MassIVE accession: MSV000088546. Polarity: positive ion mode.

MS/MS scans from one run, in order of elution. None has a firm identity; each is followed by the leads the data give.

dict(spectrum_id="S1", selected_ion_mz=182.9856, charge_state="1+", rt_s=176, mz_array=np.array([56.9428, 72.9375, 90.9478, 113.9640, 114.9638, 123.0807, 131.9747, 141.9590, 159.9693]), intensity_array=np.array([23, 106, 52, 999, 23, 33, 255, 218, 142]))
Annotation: Reads as inorganic or metal-containing ion.

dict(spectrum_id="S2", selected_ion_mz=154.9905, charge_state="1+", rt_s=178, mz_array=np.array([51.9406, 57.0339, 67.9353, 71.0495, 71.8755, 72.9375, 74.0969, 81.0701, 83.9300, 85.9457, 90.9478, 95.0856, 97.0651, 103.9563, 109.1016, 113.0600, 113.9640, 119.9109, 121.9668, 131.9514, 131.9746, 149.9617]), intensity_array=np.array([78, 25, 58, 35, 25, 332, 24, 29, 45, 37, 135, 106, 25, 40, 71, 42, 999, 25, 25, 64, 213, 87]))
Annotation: Reads as inorganic or metal-containing ion.

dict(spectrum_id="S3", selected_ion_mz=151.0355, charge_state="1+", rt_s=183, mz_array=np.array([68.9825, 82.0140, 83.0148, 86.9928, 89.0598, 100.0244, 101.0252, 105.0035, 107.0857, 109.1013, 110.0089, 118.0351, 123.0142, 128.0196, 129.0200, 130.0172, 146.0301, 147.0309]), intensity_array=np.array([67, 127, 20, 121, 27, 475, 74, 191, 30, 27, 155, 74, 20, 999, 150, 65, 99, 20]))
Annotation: Likely magnesium adduct ion: MgC5H7N2O2+.

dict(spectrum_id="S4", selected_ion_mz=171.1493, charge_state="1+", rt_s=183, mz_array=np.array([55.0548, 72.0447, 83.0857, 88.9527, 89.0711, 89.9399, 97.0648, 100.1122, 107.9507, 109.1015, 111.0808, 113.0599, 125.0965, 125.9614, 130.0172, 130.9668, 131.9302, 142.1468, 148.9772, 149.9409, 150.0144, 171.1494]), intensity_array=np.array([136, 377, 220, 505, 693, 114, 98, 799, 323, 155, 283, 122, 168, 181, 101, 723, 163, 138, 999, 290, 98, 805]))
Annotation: Tentative composition C9H19N2O+.

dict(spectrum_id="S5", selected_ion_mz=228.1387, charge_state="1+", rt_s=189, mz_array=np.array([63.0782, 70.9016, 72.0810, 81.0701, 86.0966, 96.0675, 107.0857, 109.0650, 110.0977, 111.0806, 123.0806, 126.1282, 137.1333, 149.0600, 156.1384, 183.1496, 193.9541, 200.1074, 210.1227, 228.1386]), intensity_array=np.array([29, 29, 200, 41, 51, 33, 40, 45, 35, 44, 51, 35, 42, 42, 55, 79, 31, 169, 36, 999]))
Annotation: Tentative composition C15H18NO+.
Annotated peaks: 228.1386 = precursor; 200.1074 = C13H14NO+ (loss of C2H4); 123.0806 = C8H11O+ (loss of C7H7N); 111.0806 = C7H11O+ (loss of C8H7N); 110.0977 = C7H12N+ (loss of C8H6O); 109.0650 = C7H9O+ (loss of C8H9N); 107.0857 = C8H11+ (loss of C7H7NO); 86.0966 = C5H12N+ (loss of C10H6O); 81.0701 = C6H9+ (loss of C9H9NO); 72.0810 = C4H10N+ (loss of C11H8O)

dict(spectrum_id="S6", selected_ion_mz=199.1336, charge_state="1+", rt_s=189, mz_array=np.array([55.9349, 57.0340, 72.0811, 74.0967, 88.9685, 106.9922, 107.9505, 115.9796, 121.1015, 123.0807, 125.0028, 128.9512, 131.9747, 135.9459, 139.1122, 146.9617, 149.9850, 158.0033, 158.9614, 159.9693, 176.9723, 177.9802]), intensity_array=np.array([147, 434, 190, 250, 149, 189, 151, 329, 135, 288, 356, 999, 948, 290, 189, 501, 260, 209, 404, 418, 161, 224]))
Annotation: C11H19O3+; most likely C11H18O3 as [M+H]+. No structure assigned. Some main peaks are unassigned, so the spectrum may be mixed.

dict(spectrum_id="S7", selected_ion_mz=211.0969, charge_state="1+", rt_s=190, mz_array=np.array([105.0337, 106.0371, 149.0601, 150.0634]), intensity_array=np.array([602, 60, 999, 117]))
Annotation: [M+H]+ of C11H14O4, probably 2-(2-Hydroxyethoxy)ethyl benzoate, O=C(OCCOCCO)c1ccccc1. Class: Benzene and substituted derivatives.
Structure candidates for C11H14O4 [M+H]+, most likely first: 76% 2-(2-Hydroxyethoxy)ethyl benzoate, O=C(OCCOCCO)c1ccccc1; 24% other
Annotated peaks: 149.0601 = C9H9O2+ (loss of C2H6O2); 105.0337 = C7H5O+ benzoyl

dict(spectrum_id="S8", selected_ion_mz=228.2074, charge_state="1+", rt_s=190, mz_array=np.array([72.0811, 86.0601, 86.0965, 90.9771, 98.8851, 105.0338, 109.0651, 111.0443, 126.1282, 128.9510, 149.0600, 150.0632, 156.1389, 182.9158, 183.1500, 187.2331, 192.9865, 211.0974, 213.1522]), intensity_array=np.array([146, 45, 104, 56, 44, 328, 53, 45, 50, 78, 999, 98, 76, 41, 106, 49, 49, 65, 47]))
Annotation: Tentative composition C12H26N3O+. This scan alone may not settle the call.

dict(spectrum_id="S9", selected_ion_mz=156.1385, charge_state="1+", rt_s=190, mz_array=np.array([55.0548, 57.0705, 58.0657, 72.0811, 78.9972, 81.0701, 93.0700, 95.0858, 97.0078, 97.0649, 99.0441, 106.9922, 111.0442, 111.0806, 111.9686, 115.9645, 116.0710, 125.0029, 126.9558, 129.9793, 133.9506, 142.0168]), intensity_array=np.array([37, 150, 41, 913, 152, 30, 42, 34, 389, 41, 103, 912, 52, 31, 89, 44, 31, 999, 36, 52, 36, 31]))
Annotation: C9H18NO+; most likely C9H17NO as [M+H]+. No structure assigned. Some main peaks are unassigned, so the spectrum may be mixed.

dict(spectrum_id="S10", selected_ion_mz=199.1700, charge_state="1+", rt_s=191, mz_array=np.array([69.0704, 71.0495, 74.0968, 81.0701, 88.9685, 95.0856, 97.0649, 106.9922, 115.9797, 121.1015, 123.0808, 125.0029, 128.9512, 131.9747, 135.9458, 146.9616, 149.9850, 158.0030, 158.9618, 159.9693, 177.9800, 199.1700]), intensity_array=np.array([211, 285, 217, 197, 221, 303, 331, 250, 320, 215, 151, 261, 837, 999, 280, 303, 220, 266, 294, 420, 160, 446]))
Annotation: C12H23O2+; most likely C12H22O2 as [M+H]+. No structure assigned. Some main peaks are unassigned, so the spectrum may be mixed.

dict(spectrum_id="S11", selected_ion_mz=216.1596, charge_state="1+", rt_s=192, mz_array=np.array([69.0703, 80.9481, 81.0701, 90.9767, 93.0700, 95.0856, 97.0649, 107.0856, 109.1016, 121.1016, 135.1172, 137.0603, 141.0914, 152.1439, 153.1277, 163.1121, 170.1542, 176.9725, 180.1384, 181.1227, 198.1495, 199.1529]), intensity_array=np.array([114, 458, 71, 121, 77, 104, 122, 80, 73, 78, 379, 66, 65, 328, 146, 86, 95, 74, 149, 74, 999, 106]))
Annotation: C11H22NO3+; most likely C11H21NO3 as [M+H]+. No structure assigned.
Structure candidates for C11H21NO3 [M+H]+, most likely first: 17% 11-amino-11-oxoundecanoic acid, NC(=O)CCCCCCCCCC(=O)O (in silico); 83% other
Annotated peaks: 198.1495 = C11H20NO2+ (loss of H2O); 181.1227 = C11H17O2+ (loss of H2O + NH3); 180.1384 = C11H18NO+ (loss of 2 H2O); 170.1542 = C10H20NO+ (loss of CH2O2); 163.1121 = C11H15O+ (loss of 2 H2O + NH3); 153.1277 = C10H17O+ (loss of CH5NO2); 152.1439 = C10H18N+ (loss of CH2O2 + H2O); 141.0914 = C8H13O2+ (loss of C3H9NO); 135.1172 = C10H15+ (loss of CH7NO3); 121.1016 = C9H13+ (loss of C2H9NO3); 109.1016 = C8H13+ (loss of C3H9NO3); 107.0856 = C8H11+ (loss of C3H11NO3); 97.0649 = C6H9O+ (loss of C5H13NO2); 95.0856 = C7H11+ (loss of C4H11NO3); 93.0700 = C7H9+ (loss of C4H13NO3); 81.0701 = C6H9+ (loss of C5H13NO3); 69.0703 = C5H9+ (loss of C6H13NO3)

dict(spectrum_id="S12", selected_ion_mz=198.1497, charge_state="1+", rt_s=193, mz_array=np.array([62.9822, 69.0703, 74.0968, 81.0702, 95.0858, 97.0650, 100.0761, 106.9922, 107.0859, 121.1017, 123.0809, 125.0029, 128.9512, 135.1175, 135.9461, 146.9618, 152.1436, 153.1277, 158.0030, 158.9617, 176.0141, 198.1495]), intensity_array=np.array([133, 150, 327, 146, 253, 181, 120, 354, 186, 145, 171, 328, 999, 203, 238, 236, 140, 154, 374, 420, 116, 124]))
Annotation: Tentative composition C11H20NO2+. This scan alone may not settle the call. Some main peaks are unassigned, so the spectrum may be mixed.

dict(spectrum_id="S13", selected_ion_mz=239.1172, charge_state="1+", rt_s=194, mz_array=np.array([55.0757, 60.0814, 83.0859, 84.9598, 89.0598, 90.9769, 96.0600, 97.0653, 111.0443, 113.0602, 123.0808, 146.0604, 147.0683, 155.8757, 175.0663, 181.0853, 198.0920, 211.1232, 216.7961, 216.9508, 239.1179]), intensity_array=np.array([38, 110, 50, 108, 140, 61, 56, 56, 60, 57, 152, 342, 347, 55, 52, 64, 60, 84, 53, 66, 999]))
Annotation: Tentative composition C15H15N2O+. This scan alone may not settle the call.
Annotated peaks: 239.1179 = precursor; 211.1232 = C14H15N2+ (loss of CO); 198.0920 = C13H12NO+ (loss of C2H3N); 147.0683 = C9H9NO+•; 146.0604 = C9H8NO+ (loss of C6H7N); 123.0808 = C8H11O+ (loss of C7H4N2); 97.0653 = C6H9O+ (loss of C9H6N2)

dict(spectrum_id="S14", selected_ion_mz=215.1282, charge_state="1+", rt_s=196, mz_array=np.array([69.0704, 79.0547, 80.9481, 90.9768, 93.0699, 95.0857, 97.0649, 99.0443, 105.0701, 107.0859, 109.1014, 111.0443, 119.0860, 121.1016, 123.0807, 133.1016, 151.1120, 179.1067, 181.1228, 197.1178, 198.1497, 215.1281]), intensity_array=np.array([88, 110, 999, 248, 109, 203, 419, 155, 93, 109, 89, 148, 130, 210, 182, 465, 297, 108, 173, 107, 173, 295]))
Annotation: Tentative composition C11H19O4+.
Annotated peaks: 215.1281 = precursor; 197.1178 = C11H17O3+ (loss of H2O); 179.1067 = C11H15O2+ (loss of 2 H2O); 151.1120 = C10H15O+ (loss of CH2O2 + H2O); 133.1016 = C10H13+ (loss of CH6O4); 123.0807 = C8H11O+ (loss of C3H8O3); 121.1016 = C9H13+ (loss of C2H6O4); 119.0860 = C9H11+ (loss of C2H8O4); 111.0443 = C6H7O2+ (loss of C5H12O2); 109.1014 = C8H13+ (loss of C3H6O4); 107.0859 = C8H11+ (loss of C3H8O4); 105.0701 = C8H9+ (loss of C3H10O4); 99.0443 = C5H7O2+ (loss of C6H12O2); 97.0649 = C6H9O+ (loss of C5H10O3); 95.0857 = C7H11+ (loss of C4H8O4); 93.0699 = C7H9+ (loss of C4H10O4); 79.0547 = C6H7+ (loss of C5H12O4); 69.0704 = C5H9+ (loss of C6H10O4)

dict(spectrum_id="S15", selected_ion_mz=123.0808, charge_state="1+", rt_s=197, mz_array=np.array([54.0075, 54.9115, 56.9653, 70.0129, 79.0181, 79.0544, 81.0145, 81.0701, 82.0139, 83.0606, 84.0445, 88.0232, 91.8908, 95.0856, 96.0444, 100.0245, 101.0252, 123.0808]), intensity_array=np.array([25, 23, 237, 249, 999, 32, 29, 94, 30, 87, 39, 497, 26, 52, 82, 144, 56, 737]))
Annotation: C8H11O+; most likely C8H10O as [M+H]+. No structure assigned.
